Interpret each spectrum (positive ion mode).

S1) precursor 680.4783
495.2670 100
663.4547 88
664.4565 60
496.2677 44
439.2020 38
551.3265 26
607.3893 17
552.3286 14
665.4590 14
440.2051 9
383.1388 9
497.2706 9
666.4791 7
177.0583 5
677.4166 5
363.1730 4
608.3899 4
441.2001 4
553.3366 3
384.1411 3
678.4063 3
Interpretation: [M+NH4]+ of C42H63O4P, probably Tris(2,4-di-tert-butylphenyl)phosphate, CC(C)(C)c1ccc(OP(=O)(Oc2ccc(C(C)(C)C)cc2C(C)(C)C)Oc2ccc(C(C)(C)C)cc2C(C)(C)C)c(C(C)(C)C)c1. Likely class: Organic phosphoric acids and derivatives. (p = 0.83). Elutes at 12.4 min.
Candidates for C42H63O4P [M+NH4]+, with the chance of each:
  Tris(2,4-di-tert-butylphenyl)phosphate, CC(C)(C)c1ccc(OP(=O)(Oc2ccc(C(C)(C)C)cc2C(C)(C)C)Oc2ccc(C(C)(C)C)cc2C(C)(C)C)c(C(C)(C)C)c1, p=83%
  other, p=17%
Peaks:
  363.1730 C27H23O+
  383.1388 C22H24O4P+
  439.2020 C26H32O4P+
  495.2670 C30H40O4P+ (C12H27N lost)
  551.3265 C34H48O4P+ (C8H19N lost)
  607.3893 C38H56O4P+ (C4H11N lost)
  663.4547 C42H64O4P+ (NH3 lost)
  664.4565 C42H65O4P+•

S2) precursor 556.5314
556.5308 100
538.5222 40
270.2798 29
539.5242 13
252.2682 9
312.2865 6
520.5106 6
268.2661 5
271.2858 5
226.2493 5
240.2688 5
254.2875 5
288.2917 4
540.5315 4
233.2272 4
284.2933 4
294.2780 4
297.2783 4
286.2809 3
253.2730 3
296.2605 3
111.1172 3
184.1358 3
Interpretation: The ion is C34H70NO4+. A better scan would help confirm this. Elutes at 12.7 min.

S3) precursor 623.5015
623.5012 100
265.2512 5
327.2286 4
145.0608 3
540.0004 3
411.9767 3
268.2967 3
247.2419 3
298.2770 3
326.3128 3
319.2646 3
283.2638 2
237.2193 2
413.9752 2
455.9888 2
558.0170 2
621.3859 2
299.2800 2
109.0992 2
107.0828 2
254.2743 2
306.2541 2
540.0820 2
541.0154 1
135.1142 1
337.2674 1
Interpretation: Best ion formula, uncertain: C39H68NaO4+. Another ion of the same compound would help confirm this. Elutes at 12.5 min.

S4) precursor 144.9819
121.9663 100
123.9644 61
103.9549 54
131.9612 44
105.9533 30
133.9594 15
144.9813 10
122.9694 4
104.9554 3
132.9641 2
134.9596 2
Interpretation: Likely inorganic or metal-containing ion. (p = 0.80). Elutes at 12.5 min.

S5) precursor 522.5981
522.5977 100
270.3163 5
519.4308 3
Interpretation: Best ion formula, uncertain: C36H76N+. A better scan would help confirm this. Elutes at 12.7 min.

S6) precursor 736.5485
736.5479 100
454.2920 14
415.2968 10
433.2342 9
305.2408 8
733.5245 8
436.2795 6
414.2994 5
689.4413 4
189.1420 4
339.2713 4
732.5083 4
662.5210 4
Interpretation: Best ion formula, uncertain: C44H75NNaO6+. Elutes at 13.0 min.

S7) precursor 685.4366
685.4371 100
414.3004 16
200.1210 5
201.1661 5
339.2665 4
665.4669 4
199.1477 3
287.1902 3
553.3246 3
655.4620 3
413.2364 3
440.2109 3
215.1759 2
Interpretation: Tentatively Tris(2,4-di-tert-butylphenyl)phosphate, CC(C)(C)c1ccc(OP(=O)(Oc2ccc(C(C)(C)C)cc2C(C)(C)C)Oc2ccc(C(C)(C)C)cc2C(C)(C)C)c(C(C)(C)C)c1 (C42H63O4P, [M+Na]+). Another ion of the same compound would help confirm this. (p = 0.67). Elutes at 12.4 min.
Peaks:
  199.1477 C15H19+
  440.2109 C26H33O4P+•
  685.4371 C42H63NaO4P+ precursor

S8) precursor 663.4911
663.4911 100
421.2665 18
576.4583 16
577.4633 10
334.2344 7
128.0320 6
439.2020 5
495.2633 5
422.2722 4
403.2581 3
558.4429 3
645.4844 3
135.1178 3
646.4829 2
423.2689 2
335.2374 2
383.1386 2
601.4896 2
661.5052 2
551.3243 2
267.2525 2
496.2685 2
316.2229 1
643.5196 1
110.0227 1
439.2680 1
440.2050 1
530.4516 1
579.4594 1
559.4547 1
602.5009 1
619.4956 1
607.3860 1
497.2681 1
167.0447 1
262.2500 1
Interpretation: Tentatively Topostin D (D640), CCCCCCCCCCCCCC(CC(=O)NCC(=O)NC(CO)C(=O)O)OC(=O)CCCCCCCCCCCC(C)C or a related isomer (C36H68N2O7, [M+Na]+). Likely class: Carboxylic acids and derivatives. (p = 0.52). Elutes at 12.5 min.
Candidates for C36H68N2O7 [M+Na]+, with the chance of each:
  CC(C)CCCCCCCCCCCC(=O)OC(CCCCCCCCCCC(C)C)CC(=O)NCC(=O)NC(CO)C(=O)O, p=30%
  Topostin D (D640), CCCCCCCCCCCCCC(CC(=O)NCC(=O)NC(CO)C(=O)O)OC(=O)CCCCCCCCCCCC(C)C, p=11%
  NAGlySer 15:0/16:0, CCCCCCCCCCCCCCC(=O)OC(CCCCCCCC)CCCCCCC(=O)NCC(=O)NC(CO)C(=O)O, p=4%
  CC(C)CCCCCCCCCCCC(CC(=O)NCC(=O)NC(CO)C(=O)O)OC(=O)CCCCCCCCCCC(C)C (in silico), p=3%
  other, p=52%
Peaks:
  110.0227 C5H4NO2+
  128.0320 C3H7NNaO3+
  167.0447 C7H7N2O3+
  262.2500 C16H33NNa+
  316.2229 C18H31NNaO2+
  334.2344 C18H33NNaO3+
  421.2665 C21H38N2NaO5+
  439.2680 C24H39O7+
  530.4516 C32H61NNaO3+ (C4H7NO4 lost)
  559.4547 C32H63O7+ (C4H5N2Na lost)
  601.4896 C35H66N2NaO4+ (CH2O3 lost)
  663.4911 C36H68N2NaO7+ precursor

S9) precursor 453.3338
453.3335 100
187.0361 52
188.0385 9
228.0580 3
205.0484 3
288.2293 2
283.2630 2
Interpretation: Best ion formula, uncertain: C28H46NaO3+. (p = 0.58). Elutes at 12.4 min.
Candidates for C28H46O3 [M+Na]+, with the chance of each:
  Cc1c(O)cc2c(c1C=O)OC(C)(CCCC(C)CCCC(C)CCCC(C)C)CC2, p=11%
  Cc1cc(O)c(C=O)c2c1OC(C)(CCCC(C)CCCC(C)CCCC(C)C)CC2, p=10%
  CC(=O)c1c(O)ccc2c1OC(C)(CCCC(C)CCCC(C)CCCC(C)C)CC2, p=6%
  CC(=O)c1cc2c(cc1O)OC(C)(CCCC(C)CCCC(C)CCCC(C)C)CC2, p=4%
  other, p=69%
Peaks:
  187.0361 C9H8NaO3+
  283.2630 C18H35O2+ (C10H11NaO lost)
  453.3335 C28H46NaO3+ precursor

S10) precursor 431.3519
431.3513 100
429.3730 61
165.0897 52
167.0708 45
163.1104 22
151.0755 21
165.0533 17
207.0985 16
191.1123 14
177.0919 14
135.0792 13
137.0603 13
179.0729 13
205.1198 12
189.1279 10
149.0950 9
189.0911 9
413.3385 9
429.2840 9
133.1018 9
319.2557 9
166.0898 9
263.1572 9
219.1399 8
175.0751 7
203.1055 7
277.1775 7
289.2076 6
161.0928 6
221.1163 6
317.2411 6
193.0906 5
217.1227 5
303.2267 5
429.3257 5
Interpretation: Best ion formula, uncertain: C28H47O3+. (p = 0.80). Elutes at 12.4 min.
Peaks:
  133.1018 C10H13+
  135.0792 C9H11O+
  137.0603 C8H9O2+
  149.0950 C10H13O+
  151.0755 C9H11O2+
  163.1104 C11H15O+
  165.0533 C9H9O3+
  165.0897 C10H13O2+
  167.0708 C9H11O3+
  175.0751 C11H11O2+
  189.0911 C12H13O2+
  203.1055 C13H15O2+
  217.1227 C14H17O2+
  221.1163 C13H17O3+
  413.3385 C28H45O2+ (H2O lost)
  431.3513 C28H47O3+ precursor

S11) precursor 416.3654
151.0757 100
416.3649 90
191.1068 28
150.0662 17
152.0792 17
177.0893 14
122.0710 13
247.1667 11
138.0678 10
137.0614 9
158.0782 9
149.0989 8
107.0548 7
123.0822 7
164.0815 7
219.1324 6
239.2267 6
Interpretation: By mass alone: 151.0757 C9H11O2+, 122.0710 C6H8N3+. Elutes at 12.7 min.

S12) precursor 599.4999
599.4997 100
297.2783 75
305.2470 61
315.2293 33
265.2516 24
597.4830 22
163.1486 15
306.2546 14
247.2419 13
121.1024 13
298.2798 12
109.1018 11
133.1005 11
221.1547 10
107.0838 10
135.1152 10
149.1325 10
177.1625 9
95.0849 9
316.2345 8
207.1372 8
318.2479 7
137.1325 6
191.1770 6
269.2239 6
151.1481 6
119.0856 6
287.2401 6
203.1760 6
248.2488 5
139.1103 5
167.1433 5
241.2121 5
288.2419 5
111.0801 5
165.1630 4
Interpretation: Best ion formula, uncertain: C39H67O4+. A better scan would help confirm this. (p = 0.74). Elutes at 12.6 min.
Peaks:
  95.0849 C7H11+
  109.1018 C8H13+
  111.0801 C7H11O+
  119.0856 C9H11+
  133.1005 C10H13+
  137.1325 C10H17+
  149.1325 C11H17+
  151.1481 C11H19+
  163.1486 C12H19+
  165.1630 C12H21+
  167.1433 C11H19O+
  177.1625 C13H21+
  207.1372 C13H19O2+
  247.2419 C18H31+
  265.2516 C18H33O+
  297.2783 C19H37O2+
  305.2470 C20H33O2+
  306.2546 C20H34O2+•
  599.4997 C39H67O4+ precursor

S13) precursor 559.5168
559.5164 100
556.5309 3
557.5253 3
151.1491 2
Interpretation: Likely inorganic or metal-containing ion. A better scan would help confirm this. (p = 0.78). Elutes at 12.7 min.

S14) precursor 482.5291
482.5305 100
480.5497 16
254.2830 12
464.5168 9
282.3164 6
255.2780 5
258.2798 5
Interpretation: Best ion formula, uncertain: C32H68NO+. Elutes at 12.6 min.

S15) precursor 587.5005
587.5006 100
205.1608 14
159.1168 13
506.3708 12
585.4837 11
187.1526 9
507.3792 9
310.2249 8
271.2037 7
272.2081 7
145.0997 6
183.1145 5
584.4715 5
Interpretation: Best ion formula, uncertain: C36H68NaO4+. A better scan would help confirm this. Elutes at 12.4 min.

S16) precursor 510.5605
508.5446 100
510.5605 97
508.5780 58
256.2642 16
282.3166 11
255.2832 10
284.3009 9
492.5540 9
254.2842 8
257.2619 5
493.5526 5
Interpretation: The ion is C34H72NO+. A better scan would help confirm this. Elutes at 12.5 min.

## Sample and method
Source: Homo sapiens
Mass spectrometer: maXis
Study design: Fecal samples from people with cystic fibrosis were profiled by LC-MS for GNPS analysis.
Sample: clinical group: cystic fibrosis; material: feces
Dataset: CF Fecal study
MassIVE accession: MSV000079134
